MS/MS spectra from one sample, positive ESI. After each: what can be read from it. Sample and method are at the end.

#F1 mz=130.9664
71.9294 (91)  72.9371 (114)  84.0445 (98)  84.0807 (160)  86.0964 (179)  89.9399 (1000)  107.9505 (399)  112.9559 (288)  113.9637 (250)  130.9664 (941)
Likely iron adduct ion: FeC2H5NO2+. Estimated probability 0.97. Observed at 28 s. Energy setting: 30.

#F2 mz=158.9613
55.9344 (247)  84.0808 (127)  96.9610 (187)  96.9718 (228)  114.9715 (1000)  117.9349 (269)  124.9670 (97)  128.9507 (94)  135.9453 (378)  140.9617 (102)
Reads as inorganic or metal-containing ion. Estimated probability 0.80. Observed at 32 s. Energy setting: 30.

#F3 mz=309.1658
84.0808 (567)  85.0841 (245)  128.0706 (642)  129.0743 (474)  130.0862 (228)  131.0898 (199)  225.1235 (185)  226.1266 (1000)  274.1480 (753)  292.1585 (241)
The ion is C12H25N2O7+. Observed at 33 s. Energy setting: 30.

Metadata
Source: Lacticaseibacillus casei
Mass spectrometer: Thermo Orbitrap Exploris 120
Run details: treatment: hydrogen peroxide oxidative stress; medium: MRS; material: bacterial cells; genotype: wild type; method: positive ion mode, reversed phase; dose: 1.5 mM; time: 2 hours
Study: Study on the metabolic pathways of evolutionary Lacticaseibacillus casei and wild-type Lacticaseibacillus casei under oxidative stress
